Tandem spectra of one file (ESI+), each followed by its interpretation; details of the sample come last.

{"spectrum_id": "S1", "selected_ion_mz": 282.2787, "ms2": [[69.0698,43.9,"C5H9+"],[79.0537,26.4,"C6H7+"],[81.0692,30.2,"C6H9+"],[83.0850,82.0,"C6H11+"],[86.0592,32.5,"C4H8NO+"],[93.0688,47.5,"C7H9+"],[95.0850,73.3,"C7H11+"],[97.0637,49.1,"C6H9O+"],[97.1007,100.0,"C7H13+"],[100.0755,40.4,"C5H10NO+"],[107.0844,59.6,"C8H11+"],[109.1003,44.2,"C8H13+"],[111.0795,49.9,"C7H11O+"],[111.1160,24.7,"C8H15+"],[114.0899,42.5],[121.1005,58.0,"C9H13+"],[125.0953,38.3,"C8H13O+"],[128.1063,21.6,"C7H14NO+"],[135.1152,70.8],[139.1118,28.7,"C9H15O+"],[142.1213,17.8],[149.1316,51.9,"C11H17+"],[163.1466,25.0],[177.1626,14.7],[240.2682,43.9,"C16H34N+ loss of C2H2O"],[247.2407,28.9,"C18H31+ loss of H2O + NH3"],[265.2513,27.4,"C18H33O+ loss of NH3"],[282.2790,42.1,"C18H36NO+ (precursor)"]]}
Result: Tentatively the lipid FA 18:1 amide (C18H35NO, [M+H]+). Estimated probability 0.51. Elutes at 475 s.

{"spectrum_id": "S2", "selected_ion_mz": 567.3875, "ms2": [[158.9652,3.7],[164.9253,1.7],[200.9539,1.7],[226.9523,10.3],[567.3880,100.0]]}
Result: Best ion formula, uncertain: C30H56NaO8+. This scan alone may not settle the call. Elutes at 489 s.

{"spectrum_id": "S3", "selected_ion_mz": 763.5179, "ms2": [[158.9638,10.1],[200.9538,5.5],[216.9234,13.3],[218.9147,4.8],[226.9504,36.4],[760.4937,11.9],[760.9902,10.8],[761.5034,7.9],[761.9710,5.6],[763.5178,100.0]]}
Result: Best ion formula, uncertain: C38H76NaO13+. This scan alone may not settle the call. Elutes at 493 s.

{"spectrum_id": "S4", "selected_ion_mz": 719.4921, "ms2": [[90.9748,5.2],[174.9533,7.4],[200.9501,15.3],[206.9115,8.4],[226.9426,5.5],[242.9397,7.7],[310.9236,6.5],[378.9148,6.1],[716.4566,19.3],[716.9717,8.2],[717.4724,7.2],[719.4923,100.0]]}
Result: Best ion formula, uncertain: C36H72NaO12+. Another ion of the same compound would help confirm this. Elutes at 494 s.

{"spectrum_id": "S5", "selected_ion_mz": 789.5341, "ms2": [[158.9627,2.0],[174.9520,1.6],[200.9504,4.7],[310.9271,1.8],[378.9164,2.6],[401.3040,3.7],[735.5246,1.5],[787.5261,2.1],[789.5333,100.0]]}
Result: Best ion formula, uncertain: C40H78NaO13+. Another ion of the same compound would help confirm this. Elutes at 499 s.

{"spectrum_id": "S6", "selected_ion_mz": 475.3159, "ms2": [[120.9656,18.9],[171.0988,19.0,"C7H16NaO3+"],[200.9523,6.8],[251.0645,100.0,"C7H17NaO6P+"],[252.0699,7.4],[363.1886,30.0],[364.1964,5.2],[475.3201,14.0,"C23H49NaO6P+ (precursor)"]]}
Result: C23H49NaO6P+; most likely C23H49O6P as [M+Na]+. No structure assigned. Class: Organic phosphoric acids and derivatives. Estimated probability 0.79. Elutes at 512 s.

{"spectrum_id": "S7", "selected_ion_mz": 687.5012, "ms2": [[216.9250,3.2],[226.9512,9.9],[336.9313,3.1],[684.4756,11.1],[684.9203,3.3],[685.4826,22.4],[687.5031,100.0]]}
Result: Likely inorganic or metal-containing ion. This scan alone may not settle the call. Estimated probability 0.78. Elutes at 522 s.

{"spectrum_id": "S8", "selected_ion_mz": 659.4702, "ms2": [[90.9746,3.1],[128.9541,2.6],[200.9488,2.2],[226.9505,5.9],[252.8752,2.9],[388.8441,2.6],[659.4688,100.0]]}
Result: Best ion formula, uncertain: C34H68NaO10+. Another ion of the same compound would help confirm this. Elutes at 532 s.

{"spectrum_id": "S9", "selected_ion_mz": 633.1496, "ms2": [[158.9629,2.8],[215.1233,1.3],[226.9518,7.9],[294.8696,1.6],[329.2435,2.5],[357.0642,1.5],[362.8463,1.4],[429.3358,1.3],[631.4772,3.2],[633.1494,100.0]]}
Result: Best ion formula, uncertain: C33H31Cl2N4O3S+. This scan alone may not settle the call. Estimated probability 0.70. Elutes at 533 s.
Ranked candidates for C33H30Cl2N4O3S [M+H]+: Cc1cc(C)c(C2C(C#N)=C(N)N(c3ccc(Cl)c([N+](=O)[O-])c3)C3=C2C(=O)CC(C)(C)C3)cc1CSc1ccc(Cl)cc1 8%; Cc1cc(CSc2ccc(Cl)cc2)c(C)c(C2C(C#N)=C(N)N(c3cc([N+](=O)[O-])ccc3Cl)C3=C2C(=O)CC(C)(C)C3)c1 4%; Cc1cc(C)c(C2C(C#N)=C(N)N(c3cc([N+](=O)[O-])ccc3Cl)C3=C2C(=O)CC(C)(C)C3)cc1CSc1ccc(Cl)cc1 4%; Cc1cc(C)c(C2C(C#N)=C(N)N(c3ccc(Cl)cc3[N+](=O)[O-])C3=C2C(=O)CC(C)(C)C3)cc1CSc1ccc(Cl)cc1 3%; Cc1cc(CSc2ccc(Cl)cc2)c(C)c(C2C(C#N)=C(N)N(c3ccc(Cl)c([N+](=O)[O-])c3)C3=C2C(=O)CC(C)(C)C3)c1 3%; none of these 78%

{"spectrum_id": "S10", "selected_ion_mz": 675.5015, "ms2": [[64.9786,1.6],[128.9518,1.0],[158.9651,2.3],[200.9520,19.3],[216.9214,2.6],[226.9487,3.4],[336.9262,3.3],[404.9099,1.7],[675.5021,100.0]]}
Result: Likely inorganic or metal-containing ion. Estimated probability 0.80. Elutes at 541 s.

{"spectrum_id": "S11", "selected_ion_mz": 512.5027, "ms2": [[88.0771,4.1],[102.0915,7.3,"C5H12NO+"],[228.2330,9.0],[256.2626,100.0,"C16H34NO+"],[257.2672,22.5],[274.2762,11.1],[283.2619,98.5,"C18H35O2+"],[284.2653,28.8],[311.2965,9.5],[510.3464,5.5],[510.8390,4.3],[512.5035,81.6,"C32H66NO3+ (precursor)"]]}
Result: Ion formula C32H66NO3+; adduct and structure open. This scan alone may not settle the call. Estimated probability 0.96. Elutes at 543 s.

{"spectrum_id": "S12", "selected_ion_mz": 338.3416, "ms2": [[69.0699,48.6,"C5H9+"],[71.0854,19.9,"C5H11+"],[81.0699,35.1,"C6H9+"],[83.0848,72.2,"C6H11+"],[85.1002,30.4,"C6H13+"],[93.0688,39.0,"C7H9+"],[95.0847,82.2,"C7H11+"],[97.0636,33.4],[97.1007,63.9,"C7H13+"],[98.1038,20.3],[100.0738,47.0],[107.0843,76.3],[109.1006,60.4,"C8H13+"],[111.0796,33.3,"C7H11O+"],[111.1153,32.6],[114.0895,59.9],[121.1005,63.4,"C9H13+"],[123.1170,28.2,"C9H15+"],[125.0968,39.4,"C8H13O+"],[128.1056,29.2],[135.1164,100.0,"C10H15+"],[139.1108,41.8,"C9H15O+"],[149.1313,64.2,"C11H17+"],[163.1461,29.4],[191.1786,18.3],[303.3047,50.8,"C22H39+ loss of H2O + NH3"],[321.3156,36.2,"C22H41O+ loss of NH3"],[338.3410,57.8,"C22H44NO+ (precursor)"]]}
Result: C22H44NO+; most likely C22H43NO as [M+H]+. No structure assigned. Class: Fatty Acyls. Estimated probability 0.95. Elutes at 549 s.

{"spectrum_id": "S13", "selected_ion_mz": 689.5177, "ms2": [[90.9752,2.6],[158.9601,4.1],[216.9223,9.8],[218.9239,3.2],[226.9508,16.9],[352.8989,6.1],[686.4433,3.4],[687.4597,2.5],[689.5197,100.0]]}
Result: Likely inorganic or metal-containing ion. Estimated probability 0.80. Elutes at 551 s.

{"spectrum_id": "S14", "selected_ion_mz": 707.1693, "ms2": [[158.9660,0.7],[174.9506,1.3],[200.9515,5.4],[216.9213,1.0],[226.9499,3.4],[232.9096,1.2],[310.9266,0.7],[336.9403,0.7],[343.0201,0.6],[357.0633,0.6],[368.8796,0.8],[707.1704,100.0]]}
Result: Likely siloxane background ion. This scan alone may not settle the call. Estimated probability 0.93. Elutes at 561 s.

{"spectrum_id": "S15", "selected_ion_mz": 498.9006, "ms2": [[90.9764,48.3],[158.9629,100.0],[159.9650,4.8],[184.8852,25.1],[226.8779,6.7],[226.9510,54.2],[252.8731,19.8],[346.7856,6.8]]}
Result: Likely salt cluster ion: C7H3O10F6Na6+. Estimated probability 0.96. Elutes at 566 s.

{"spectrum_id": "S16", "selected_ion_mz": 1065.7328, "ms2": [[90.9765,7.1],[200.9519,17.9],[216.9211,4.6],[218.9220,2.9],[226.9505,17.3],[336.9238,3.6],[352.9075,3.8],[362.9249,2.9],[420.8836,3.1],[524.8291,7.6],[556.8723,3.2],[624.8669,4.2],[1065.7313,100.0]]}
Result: Best ion formula, uncertain: C56H105O18+. Another ion of the same compound would help confirm this. Elutes at 568 s.

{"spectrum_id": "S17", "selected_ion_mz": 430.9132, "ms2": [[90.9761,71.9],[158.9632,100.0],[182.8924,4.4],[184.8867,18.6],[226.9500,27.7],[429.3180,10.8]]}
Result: Likely salt cluster ion: C6H6O12Na7+. Estimated probability 0.84. Elutes at 572 s.

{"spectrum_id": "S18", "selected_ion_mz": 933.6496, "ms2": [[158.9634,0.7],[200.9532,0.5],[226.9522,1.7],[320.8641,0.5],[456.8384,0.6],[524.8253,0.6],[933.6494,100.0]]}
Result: Best ion formula, uncertain: C48H94NaO15+. Another ion of the same compound would help confirm this. Elutes at 574 s.

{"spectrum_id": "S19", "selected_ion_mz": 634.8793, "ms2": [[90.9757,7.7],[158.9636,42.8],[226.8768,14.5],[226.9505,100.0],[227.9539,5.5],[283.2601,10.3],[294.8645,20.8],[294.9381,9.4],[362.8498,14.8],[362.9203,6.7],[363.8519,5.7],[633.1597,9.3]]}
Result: Likely inorganic or metal-containing ion. Estimated probability 0.80. Elutes at 575 s.

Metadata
Source given for the study: Marine Sediment
Acquired on: impact
Material: marine reef sediment
Extract: 50% methanol
Method: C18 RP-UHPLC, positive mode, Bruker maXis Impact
Dataset: SEED Sediment Samples Dec 2018
